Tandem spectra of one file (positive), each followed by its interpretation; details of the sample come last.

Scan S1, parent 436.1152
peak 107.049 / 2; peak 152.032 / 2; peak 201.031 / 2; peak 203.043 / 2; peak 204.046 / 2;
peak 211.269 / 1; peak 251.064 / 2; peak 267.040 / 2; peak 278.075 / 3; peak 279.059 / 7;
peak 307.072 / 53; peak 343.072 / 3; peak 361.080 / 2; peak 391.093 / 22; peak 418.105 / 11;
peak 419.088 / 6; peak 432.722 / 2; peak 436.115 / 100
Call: Ion C17H23N3NaO7S+, likely [M+Na]+ of C17H23N3O7S; structure open. Likely class: Carboxylic acids and derivatives. (p = 0.96). It comes off at 1.6 min.
Fragment ions: 436.115 = C17H23N3NaO7S+ (precursor); 419.088 = C17H20N2NaO7S+ (NH3 lost); 418.105 = C17H21N3NaO6S+ (H2O lost); 391.093 = C16H20N2NaO6S+ (CH3NO lost); 343.072 = C15H16N2NaO4S+ (C2H7NO3 lost); 307.072 = C12H16N2NaO4S+ (C5H7NO3 lost)
Candidates for C17H23N3O7S [M+Na]+, with the chance of each: S-(4-Hydroxybenzyl)glutathione, NC(CCC(=O)NC(CSCc1ccc(O)cc1)C(=O)NCC(=O)O)C(=O)O (0.18); other (0.82)

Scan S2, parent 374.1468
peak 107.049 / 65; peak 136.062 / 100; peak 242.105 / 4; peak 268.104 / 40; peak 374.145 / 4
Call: Ion C17H20N5O5+, likely [M+H]+ of C17H19N5O5; structure open. (p = 0.84). It comes off at 0.6 min.
Fragment ions: 374.145 = C17H20N5O5+ (precursor); 268.104 = C10H14N5O4+ (C7H6O lost); 136.062 = C5H6N5+; 107.049 = C7H7O+
Candidates for C17H19N5O5 [M+H]+, with the chance of each: N6-(4-Hydroxybenzyl)-adenosine, OCC1OC(n2cnc3c(NCc4ccc(O)cc4)ncnc32)C(O)C1O (0.30); other (0.70)

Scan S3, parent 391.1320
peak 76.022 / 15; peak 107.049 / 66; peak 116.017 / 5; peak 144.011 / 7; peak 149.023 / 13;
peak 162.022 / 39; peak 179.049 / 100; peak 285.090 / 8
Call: Ion C19H23N2O5S+, likely [M+H]+ of C19H22N2O5S; structure open. (p = 0.80). It comes off at 2.0 min.
Fragment ions: 285.090 = C12H17N2O4S+ (C7H6O lost); 162.022 = C5H8NO3S+; 149.023 = C8H5O3+; 144.011 = C5H6NO2S+; 116.017 = C4H6NOS+; 107.049 = C7H7O+; 76.022 = C2H6NS+

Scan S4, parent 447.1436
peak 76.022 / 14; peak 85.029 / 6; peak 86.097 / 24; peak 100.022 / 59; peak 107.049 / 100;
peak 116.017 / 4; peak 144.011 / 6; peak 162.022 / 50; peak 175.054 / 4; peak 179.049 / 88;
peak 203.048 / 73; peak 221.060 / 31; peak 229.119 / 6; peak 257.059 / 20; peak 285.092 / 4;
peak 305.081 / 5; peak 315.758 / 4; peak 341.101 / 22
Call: Low-mass fragments fit 86.097 C5H12N+, 85.029 C4H5O2+. Tentative formulas, best first: C18H27N2O9S+ (score 0.39, explains 98%). It comes off at 1.8 min.

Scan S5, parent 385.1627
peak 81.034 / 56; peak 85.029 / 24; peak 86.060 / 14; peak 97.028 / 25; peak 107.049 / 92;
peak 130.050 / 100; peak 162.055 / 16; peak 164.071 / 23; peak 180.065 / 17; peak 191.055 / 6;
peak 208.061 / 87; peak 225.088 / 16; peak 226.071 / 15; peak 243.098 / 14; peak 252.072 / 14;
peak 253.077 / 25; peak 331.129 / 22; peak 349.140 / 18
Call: Low-mass fragments fit 130.050 C5H8NO3+, 86.060 C4H8NO+, 85.029 C4H5O2+, 81.034 C5H5O+. Tentative formulas, best first: C17H25N2O8+ (score 0.10, explains 95%). It comes off at 0.6 min.

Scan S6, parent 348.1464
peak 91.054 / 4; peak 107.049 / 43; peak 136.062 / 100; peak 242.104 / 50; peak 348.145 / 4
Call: Ion C19H18N5O2+, likely [M+H]+ of C19H17N5O2; structure open. (p = 0.75). It comes off at 2.1 min.
Fragment ions: 348.145 = C19H18N5O2+ (precursor); 242.104 = C12H12N5O+ (C7H6O lost); 136.062 = C5H6N5+; 107.049 = C7H7O+; 91.054 = C7H7+

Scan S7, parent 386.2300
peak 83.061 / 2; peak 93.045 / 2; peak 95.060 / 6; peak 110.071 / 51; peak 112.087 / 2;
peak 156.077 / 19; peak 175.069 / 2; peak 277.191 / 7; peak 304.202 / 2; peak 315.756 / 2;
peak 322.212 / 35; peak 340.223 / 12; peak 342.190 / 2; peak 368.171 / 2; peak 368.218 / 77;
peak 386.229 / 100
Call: Ion C18H32N3O6+, likely [M+H]+ of C18H31N3O6; structure open. (p = 0.87). It comes off at 2.0 min.
Fragment ions: 386.229 = C18H32N3O6+ (precursor); 368.218 = C18H30N3O5+ (H2O lost); 340.223 = C17H30N3O4+ (CH2O2 lost); 322.212 = C17H28N3O3+ (CH2O2 + H2O lost); 277.191 = C16H25N2O2+ (C2H7NO4 lost); 156.077 = C6H10N3O2+; 110.071 = C5H8N3+; 95.060 = C5H7N2+

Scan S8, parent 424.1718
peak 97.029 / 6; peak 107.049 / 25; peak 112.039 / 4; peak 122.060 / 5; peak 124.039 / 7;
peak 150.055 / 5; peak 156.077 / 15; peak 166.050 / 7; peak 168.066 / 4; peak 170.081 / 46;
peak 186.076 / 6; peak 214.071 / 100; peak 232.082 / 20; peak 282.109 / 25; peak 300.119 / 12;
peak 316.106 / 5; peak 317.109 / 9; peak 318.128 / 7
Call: Ion formula probably C19H26N3O8+. (p = 0.59). It comes off at 1.8 min.
Fragment ions: 318.128 = C12H20N3O7+ (C7H6O lost); 300.119 = C12H18N3O6+ (C7H8O2 lost); 282.109 = C12H16N3O5+ (C7H10O3 lost); 232.082 = C9H14NO6+ (C10H12N2O2 lost); 214.071 = C9H12NO5+; 186.076 = C8H12NO4+; 170.081 = C8H12NO3+; 168.066 = C8H10NO3+; 166.050 = C8H8NO3+; 156.077 = C6H10N3O2+; 150.055 = C8H8NO2+; 124.039 = C6H6NO2+; 122.060 = C7H8NO+; 107.049 = C7H7O+; 97.029 = C5H5O2+

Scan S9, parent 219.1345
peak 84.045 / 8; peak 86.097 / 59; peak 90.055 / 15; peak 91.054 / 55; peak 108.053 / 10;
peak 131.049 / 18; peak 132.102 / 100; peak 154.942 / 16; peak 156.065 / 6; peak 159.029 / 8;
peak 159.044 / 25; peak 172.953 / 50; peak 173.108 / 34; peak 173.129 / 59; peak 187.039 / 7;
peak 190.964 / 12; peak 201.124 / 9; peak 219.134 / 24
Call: Tentatively Serylleucine, CC(C)CC(NC(=O)C(N)CO)C(=O)O or a related isomer (C9H18N2O4, [M+H]+). Likely class: Carboxylic acids and derivatives. (p = 0.58). It comes off at 0.7 min.
Fragment ions: 219.134 = C9H19N2O4+ (precursor); 201.124 = C9H17N2O3+ (H2O lost); 173.129 = C8H17N2O2+ (CH2O2 lost); 156.065 = C7H10NO3+ (C2H9NO lost); 132.102 = C6H14NO2+ (C3H5NO2 lost); 91.054 = C7H7+ (C2H12N2O4 lost); 90.055 = C3H8NO2+ (C6H11NO2 lost); 86.097 = C5H12N+ (C4H7NO4 lost); 84.045 = C4H6NO+ (C5H13NO3 lost)
Candidates for C9H18N2O4 [M+H]+, with the chance of each: Serylleucine, CC(C)CC(NC(=O)C(N)CO)C(=O)O (0.45); CC(C)CC(NC(=O)C(O)CN)C(=O)O (0.05); other (0.50)

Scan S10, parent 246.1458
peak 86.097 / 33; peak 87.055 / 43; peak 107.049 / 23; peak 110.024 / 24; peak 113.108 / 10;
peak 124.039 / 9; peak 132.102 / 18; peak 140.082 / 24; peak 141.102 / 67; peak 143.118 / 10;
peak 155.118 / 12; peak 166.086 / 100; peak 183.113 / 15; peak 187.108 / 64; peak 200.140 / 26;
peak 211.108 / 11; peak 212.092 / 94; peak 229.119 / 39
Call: Tentatively Asn-Leu, CC(C)CC(NC(=O)C(N)CC(N)=O)C(=O)O or a related isomer (C10H19N3O4, [M+H]+). Likely class: Carboxylic acids and derivatives. (p = 0.52). It comes off at 0.6 min.
Fragment ions: 229.119 = C10H17N2O4+ (NH3 lost); 211.108 = C10H15N2O3+ (H2O + NH3 lost); 200.140 = C9H18N3O2+ (CH2O2 lost); 187.108 = C8H15N2O3+ (C2H5NO lost); 183.113 = C9H15N2O2+ (CH5NO2 lost); 166.086 = C9H12NO2+ (CH8N2O2 lost); 155.118 = C8H15N2O+ (C2H5NO3 lost); 143.118 = C7H15N2O+ (C3H5NO3 lost); 141.102 = C7H13N2O+ (C3H7NO3 lost); 140.082 = C6H10N3O+ (C4H10O3 lost); 132.102 = C6H14NO2+ (C4H6N2O2 lost); 124.039 = C6H6NO2+ (C4H14N2O2 lost); 113.108 = C6H13N2+ (C4H7NO4 lost); 110.024 = C5H4NO2+ (C5H16N2O2 lost); 107.049 = C7H7O+ (C3H13N3O3 lost); 87.055 = C3H7N2O+ (C7H13NO3 lost); 86.097 = C5H12N+ (C5H8N2O4 lost)
Candidates for C10H19N3O4 [M+H]+, with the chance of each: Asn-Leu, CC(C)CC(NC(=O)C(N)CC(N)=O)C(=O)O (0.40); Asparaginyl-Isoleucine, CCC(C)C(NC(=O)C(N)CC(N)=O)C(=O)O (0.05); other (0.55)

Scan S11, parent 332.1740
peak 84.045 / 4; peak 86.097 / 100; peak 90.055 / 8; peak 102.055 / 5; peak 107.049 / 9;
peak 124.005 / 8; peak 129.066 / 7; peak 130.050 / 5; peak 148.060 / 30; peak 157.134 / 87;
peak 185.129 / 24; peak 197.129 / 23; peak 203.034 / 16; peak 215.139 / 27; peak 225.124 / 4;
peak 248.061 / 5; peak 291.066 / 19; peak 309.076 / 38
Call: Low-mass fragments fit 157.134 C8H17N2O+, 90.055 C3H8NO2+, 86.097 C5H12N+. It comes off at 0.6 min.

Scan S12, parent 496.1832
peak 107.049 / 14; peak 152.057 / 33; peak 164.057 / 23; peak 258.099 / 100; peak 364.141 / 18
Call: Neutral losses: C5H8O4 to 364.141. Tentative formulas, best first: C24H34NO6S2+ (score 0.11, explains 91%). It comes off at 2.1 min.

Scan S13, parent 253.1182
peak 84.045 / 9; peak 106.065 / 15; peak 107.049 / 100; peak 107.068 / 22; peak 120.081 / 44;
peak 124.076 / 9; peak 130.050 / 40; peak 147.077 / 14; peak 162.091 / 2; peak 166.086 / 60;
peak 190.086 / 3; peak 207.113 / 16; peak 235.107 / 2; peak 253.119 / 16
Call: Tentatively NC(CCC(=O)NCc1ccccc1O)C(=O)O or a related isomer (C12H16N2O4, [M+H]+). Likely class: Carboxylic acids and derivatives. (p = 0.50). It comes off at 1.0 min.
Fragment ions: 253.119 = C12H17N2O4+ (precursor); 207.113 = C11H15N2O2+ (CH2O2 lost); 166.086 = C9H12NO2+ (C3H5NO2 lost); 147.077 = C5H11N2O3+ (C7H6O lost); 130.050 = C5H8NO3+ (C7H9NO lost); 124.076 = C7H10NO+ (C5H7NO3 lost); 120.081 = C8H10N+ (C4H7NO4 lost); 107.049 = C7H7O+ (C5H10N2O3 lost); 106.065 = C7H8N+ (C5H9NO4 lost); 84.045 = C4H6NO+ (C8H11NO3 lost)
Candidates for C12H16N2O4 [M+H]+, with the chance of each: NC(CCC(=O)NCc1ccc(O)cc1)C(=O)O (0.30); NC(CCC(=O)NCc1ccccc1O)C(=O)O (0.07); other (0.63)

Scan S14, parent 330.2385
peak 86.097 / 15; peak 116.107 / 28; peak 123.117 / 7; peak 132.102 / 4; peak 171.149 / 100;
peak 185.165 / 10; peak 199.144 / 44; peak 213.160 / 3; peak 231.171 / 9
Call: Tentative formulas, best first: C16H32N3O4+ (score 0.74, explains 97%). If right, neutral C16H31N3O4, [M+H]+. Assuming C16H32N3O4+: assigned ions: 231.171 C11H23N2O3+, 199.144 C10H19N2O2+, 185.165 C10H21N2O+, 171.149 C9H19N2O+, 123.117 C9H15+, 116.107 C6H14NO+, 86.097 C5H12N+. It comes off at 2.1 min.

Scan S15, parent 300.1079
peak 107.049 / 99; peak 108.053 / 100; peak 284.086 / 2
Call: Ion formula probably C13H18NO7+. A better scan would help confirm this. Much of the strong signal is not assigned to this ion. It comes off at 0.8 min.

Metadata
Organism or sample type: Cucumis melo
Mass spectrometer: Q Exactive
Study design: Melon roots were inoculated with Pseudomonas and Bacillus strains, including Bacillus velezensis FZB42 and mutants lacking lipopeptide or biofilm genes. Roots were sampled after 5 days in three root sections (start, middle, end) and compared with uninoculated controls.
Time: 5 days
Material: root, middle section
Study: bacterized roots
Keywords: Bacterized melon roots
Repository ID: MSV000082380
